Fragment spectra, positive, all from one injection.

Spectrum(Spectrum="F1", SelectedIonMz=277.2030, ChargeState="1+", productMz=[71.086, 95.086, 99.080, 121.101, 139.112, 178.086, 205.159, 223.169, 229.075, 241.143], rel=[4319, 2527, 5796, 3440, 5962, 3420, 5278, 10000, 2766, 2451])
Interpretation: Low-mass fragments fit 71.086 C5H11+. It comes off at 3.0 min.

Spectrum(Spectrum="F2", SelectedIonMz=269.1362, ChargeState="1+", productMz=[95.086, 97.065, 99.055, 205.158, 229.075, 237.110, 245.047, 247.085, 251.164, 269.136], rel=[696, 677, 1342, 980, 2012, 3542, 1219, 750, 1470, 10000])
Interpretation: Likely formula C12H22O5 ([M+Na]+, ion C12H22NaO5+). It comes off at 3.0 min.

Spectrum(Spectrum="F3", SelectedIonMz=237.1107, ChargeState="1+", productMz=[69.070, 93.070, 105.070, 107.049, 159.117, 177.127, 191.143, 219.101, 219.138, 237.110], rel=[1278, 1105, 1053, 1420, 999, 1713, 1002, 1271, 1220, 10000], ann=["C5H9+", "C7H9+", "C8H9+", "C7H7O+", "", "", "", "C11H16NaO3+", "", "precursor"])
Interpretation: Best ion formula, uncertain: C11H18NaO4+. (p = 0.82). It comes off at 3.0 min.

Spectrum(Spectrum="F4", SelectedIonMz=427.1367, ChargeState="1+", productMz=[81.070, 121.101, 137.060, 203.128, 230.055, 231.060, 232.071, 387.179, 395.255, 427.137], rel=[157, 157, 370, 174, 2585, 451, 736, 479, 476, 10000], ann=["C6H9+", "C9H13+", "C8H9O2+", "C10H19O4+", "C11H11NaO4+•", "", "C11H13NaO4+•", "", "", "precursor"])
Interpretation: Best ion formula, uncertain: C21H24NaO8+. (p = 0.61). It comes off at 3.1 min.

Spectrum(Spectrum="F5", SelectedIonMz=565.2028, ChargeState="1+", productMz=[71.050, 85.029, 129.055, 137.060, 167.070, 181.050, 257.081, 258.084, 387.144, 388.148], rel=[3940, 5244, 1547, 8335, 1395, 1338, 10000, 1202, 3979, 1138], ann=["C4H7O+", "C4H5O2+", "C6H9O3+", "C8H9O2+", "C9H11O3+", "C9H9O4+", "C15H13O4+", "", "C21H23O7+", ""])
Interpretation: Best ion formula, uncertain: C31H33O10+. Another ion of the same compound would help confirm this. (p = 0.75). It comes off at 3.1 min.

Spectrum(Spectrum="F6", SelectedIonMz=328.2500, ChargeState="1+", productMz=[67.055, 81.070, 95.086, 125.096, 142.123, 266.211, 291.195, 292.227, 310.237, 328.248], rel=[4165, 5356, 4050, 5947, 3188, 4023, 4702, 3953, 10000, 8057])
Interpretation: Tentative formulas, best first: C18H34NO4+ 0.70. The first would be C18H33NO4 as [M+H]+. If C18H34NO4+: fragment formulas: 310.237 C18H32NO3+, 292.227 C18H30NO2+, 266.211 C16H28NO2+, 142.123 C8H16NO+, 125.096 C8H13O+, 95.086 C7H11+, 81.070 C6H9+, 67.055 C5H7+. It comes off at 3.2 min.

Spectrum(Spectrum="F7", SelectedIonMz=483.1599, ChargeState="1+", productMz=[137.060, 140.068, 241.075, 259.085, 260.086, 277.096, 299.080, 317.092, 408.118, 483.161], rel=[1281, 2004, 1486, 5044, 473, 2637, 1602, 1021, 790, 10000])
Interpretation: The ion is C24H28NaO9+. Another ion of the same compound would help confirm this. Much of the strong signal is not assigned to this ion. It comes off at 3.2 min.

Spectrum(Spectrum="F8", SelectedIonMz=393.1876, ChargeState="1+", productMz=[97.101, 115.039, 125.096, 137.060, 189.112, 227.128, 245.138, 359.171, 375.180, 393.188], rel=[563, 782, 980, 517, 977, 1632, 914, 1775, 643, 10000], ann=["C7H13+", "C5H7O3+", "C8H13O+", "C8H9O2+", "C9H17O4+", "C12H19O4+", "C12H21O5+", "", "C19H28NaO6+", "precursor"])
Interpretation: Likely formula C19H30O7 ([M+Na]+, ion C19H30NaO7+). Another ion of the same compound would help confirm this. (p = 0.89). It comes off at 3.2 min.

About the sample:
Instrument: Q Exactive
Material: bedding
Run type: medium control
Study: ONR RatStudy
